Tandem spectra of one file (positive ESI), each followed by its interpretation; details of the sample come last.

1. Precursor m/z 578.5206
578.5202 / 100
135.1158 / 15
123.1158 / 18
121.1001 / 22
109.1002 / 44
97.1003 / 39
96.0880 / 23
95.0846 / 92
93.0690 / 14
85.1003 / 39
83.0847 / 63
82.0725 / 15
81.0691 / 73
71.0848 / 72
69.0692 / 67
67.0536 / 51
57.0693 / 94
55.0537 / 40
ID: Ion formula probably C37H69O4+. RT 13.7 min.

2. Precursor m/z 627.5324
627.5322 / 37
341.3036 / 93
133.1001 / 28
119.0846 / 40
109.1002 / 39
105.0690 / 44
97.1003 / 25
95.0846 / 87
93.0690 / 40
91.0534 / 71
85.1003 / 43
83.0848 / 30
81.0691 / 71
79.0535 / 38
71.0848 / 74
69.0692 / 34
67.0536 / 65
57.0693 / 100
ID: Ion formula probably C41H71O4+. RT 13.6 min.
Assigned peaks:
57.0693 C4H9+
67.0536 C5H7+
69.0692 C5H9+
71.0848 C5H11+
79.0535 C6H7+
81.0691 C6H9+
83.0848 C6H11+
85.1003 C6H13+
91.0534 C7H7+
93.0690 C7H9+
95.0846 C7H11+
97.1003 C7H13+
105.0690 C8H9+
109.1002 C8H13+
119.0846 C9H11+
133.1001 C10H13+
341.3036 C21H41O3+
627.5322 C41H71O4+ (precursor)

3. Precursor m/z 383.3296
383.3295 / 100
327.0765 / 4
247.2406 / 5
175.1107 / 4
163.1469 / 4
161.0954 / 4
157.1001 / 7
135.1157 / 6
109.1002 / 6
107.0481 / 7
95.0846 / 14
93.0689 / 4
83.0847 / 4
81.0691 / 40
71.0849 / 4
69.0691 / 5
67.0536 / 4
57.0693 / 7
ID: Tentatively 3,5-cholestadien-7-one, CC(C)CCCC(C)C1CCC2C3C(=O)C=C4C=CCCC4(C)C3CCC12C or a related isomer (C27H42O, [M+H]+). RT 13.5 min.
Assigned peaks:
57.0693 C4H9+
67.0536 C5H7+
69.0691 C5H9+
71.0849 C5H11+
81.0691 C6H9+
83.0847 C6H11+
93.0689 C7H9+
95.0846 C7H11+
107.0481 C7H7O+
109.1002 C8H13+
135.1157 C10H15+
157.1001 C12H13+
161.0954 C11H13O+
163.1469 C12H19+
175.1107 C12H15O+
247.2406 C18H31+ (loss of C9H12O)
383.3295 C27H43O+ (precursor)
Ranked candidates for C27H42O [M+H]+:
3,5-cholestadien-7-one, CC(C)CCCC(C)C1CCC2C3C(=O)C=C4C=CCCC4(C)C3CCC12C (0.41)
CC(C)CCCC(C)C1CCC2C3=CC=C4CC(=O)CCC4(C)C3CCC21C (0.20)
CC(C)CCCC(C)C1CCC2C3=CC(=O)C4CC=CCC4(C)C3CCC21C (0.06)
something else (0.33)

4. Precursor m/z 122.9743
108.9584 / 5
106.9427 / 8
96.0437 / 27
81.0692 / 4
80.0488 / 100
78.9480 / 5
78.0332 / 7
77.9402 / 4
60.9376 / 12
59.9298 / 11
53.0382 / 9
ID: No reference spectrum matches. No confident formula. RT 13.5 min.

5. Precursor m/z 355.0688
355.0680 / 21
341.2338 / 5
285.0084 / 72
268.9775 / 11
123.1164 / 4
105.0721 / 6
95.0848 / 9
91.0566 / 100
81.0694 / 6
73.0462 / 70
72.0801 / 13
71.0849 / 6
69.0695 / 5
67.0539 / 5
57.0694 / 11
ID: Likely metal adduct ion. RT 13.5 min.

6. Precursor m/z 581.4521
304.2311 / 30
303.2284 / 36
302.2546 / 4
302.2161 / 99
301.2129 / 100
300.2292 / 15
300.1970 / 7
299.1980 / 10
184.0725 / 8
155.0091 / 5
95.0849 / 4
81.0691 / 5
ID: Ion formula probably C36H62NaO4+. A better scan would help confirm this. RT 13.6 min.

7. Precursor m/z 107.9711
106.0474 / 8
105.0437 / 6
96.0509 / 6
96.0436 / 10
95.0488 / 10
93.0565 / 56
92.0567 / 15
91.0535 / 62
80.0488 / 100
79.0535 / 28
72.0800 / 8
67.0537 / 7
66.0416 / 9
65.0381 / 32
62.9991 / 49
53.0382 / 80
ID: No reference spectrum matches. No confident formula. RT 13.5 min.

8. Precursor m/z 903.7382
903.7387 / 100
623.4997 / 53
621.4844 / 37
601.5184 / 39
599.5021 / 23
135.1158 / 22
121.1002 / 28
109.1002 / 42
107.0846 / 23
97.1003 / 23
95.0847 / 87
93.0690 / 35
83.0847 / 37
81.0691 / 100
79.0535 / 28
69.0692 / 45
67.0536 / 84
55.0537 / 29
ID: Ion C57H100NaO6+, likely [M+Na]+ of C57H100O6; structure open. Class: Glycerolipids. RT 13.5 min.
Assigned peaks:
55.0537 C4H7+
67.0536 C5H7+
69.0692 C5H9+
79.0535 C6H7+
81.0691 C6H9+
83.0847 C6H11+
93.0690 C7H9+
95.0847 C7H11+
97.1003 C7H13+
107.0846 C8H11+
109.1002 C8H13+
121.1002 C9H13+
135.1158 C10H15+
621.4844 C41H65O4+
623.4997 C41H67O4+
903.7387 C57H100NaO6+ (precursor)

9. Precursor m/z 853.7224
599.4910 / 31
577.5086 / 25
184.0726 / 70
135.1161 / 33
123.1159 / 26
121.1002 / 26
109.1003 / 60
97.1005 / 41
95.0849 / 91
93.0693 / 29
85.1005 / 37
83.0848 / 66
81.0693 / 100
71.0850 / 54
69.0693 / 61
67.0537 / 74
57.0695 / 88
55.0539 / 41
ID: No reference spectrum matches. No confident formula. By mass alone: 135.1161 C10H15+, 123.1159 C9H15+, 121.1002 C9H13+, 109.1003 C8H13+, 97.1005 C7H13+, 95.0849 C7H11+, 93.0693 C7H9+, 85.1005 C6H13+, 83.0848 C6H11+, 81.0693 C6H9+, 71.0850 C5H11+, 69.0693 C5H9+, 67.0537 C5H7+, 57.0695 C4H9+, 55.0539 C4H7+. RT 13.6 min.

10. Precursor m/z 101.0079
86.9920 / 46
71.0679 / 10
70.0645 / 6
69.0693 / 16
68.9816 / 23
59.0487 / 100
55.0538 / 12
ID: Probably not a sample metabolite as such: magnesium adduct ion, MgC2H5O3+. RT 13.5 min.

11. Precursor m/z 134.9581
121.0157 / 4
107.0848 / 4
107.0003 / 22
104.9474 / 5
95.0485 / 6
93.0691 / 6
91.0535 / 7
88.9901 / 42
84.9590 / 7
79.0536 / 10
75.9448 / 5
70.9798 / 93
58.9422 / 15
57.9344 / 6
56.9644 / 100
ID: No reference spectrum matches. No confident formula. RT 13.5 min.

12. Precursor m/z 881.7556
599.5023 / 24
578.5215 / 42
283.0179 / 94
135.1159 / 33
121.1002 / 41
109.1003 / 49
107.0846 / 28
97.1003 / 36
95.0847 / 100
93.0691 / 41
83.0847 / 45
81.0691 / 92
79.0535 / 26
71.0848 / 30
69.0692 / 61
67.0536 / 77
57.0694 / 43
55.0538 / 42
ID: Ion formula probably C55H102NaO6+. RT 13.6 min.
Assigned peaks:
55.0538 C4H7+
57.0694 C4H9+
67.0536 C5H7+
69.0692 C5H9+
71.0848 C5H11+
79.0535 C6H7+
81.0691 C6H9+
83.0847 C6H11+
93.0691 C7H9+
95.0847 C7H11+
97.1003 C7H13+
107.0846 C8H11+
109.1003 C8H13+
121.1002 C9H13+
135.1159 C10H15+

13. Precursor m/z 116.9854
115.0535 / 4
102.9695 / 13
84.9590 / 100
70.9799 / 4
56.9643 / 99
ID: Likely inorganic or metal-containing ion. RT 13.6 min.

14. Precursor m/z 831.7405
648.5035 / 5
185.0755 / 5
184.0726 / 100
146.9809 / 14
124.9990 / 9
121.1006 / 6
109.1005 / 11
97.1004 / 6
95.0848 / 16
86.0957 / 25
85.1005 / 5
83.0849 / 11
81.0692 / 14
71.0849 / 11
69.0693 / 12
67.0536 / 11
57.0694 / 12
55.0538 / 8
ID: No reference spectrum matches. No confident formula. By mass alone: 121.1006 C9H13+, 109.1005 C8H13+, 97.1004 C7H13+, 95.0848 C7H11+, 86.0957 C5H12N+, 85.1005 C6H13+, 83.0849 C6H11+, 81.0692 C6H9+, 71.0849 C5H11+, 69.0693 C5H9+, 67.0536 C5H7+, 57.0694 C4H9+, 55.0538 C4H7+. RT 13.5 min.

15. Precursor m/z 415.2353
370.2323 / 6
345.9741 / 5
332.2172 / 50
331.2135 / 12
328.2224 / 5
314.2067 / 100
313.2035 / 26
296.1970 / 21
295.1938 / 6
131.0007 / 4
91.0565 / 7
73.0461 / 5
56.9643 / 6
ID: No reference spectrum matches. Tentative formulas, best first: C18H41O6P2+, score 0.19. RT 13.6 min.

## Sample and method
MS platform: Orbitrap Fusion Lumos
Sample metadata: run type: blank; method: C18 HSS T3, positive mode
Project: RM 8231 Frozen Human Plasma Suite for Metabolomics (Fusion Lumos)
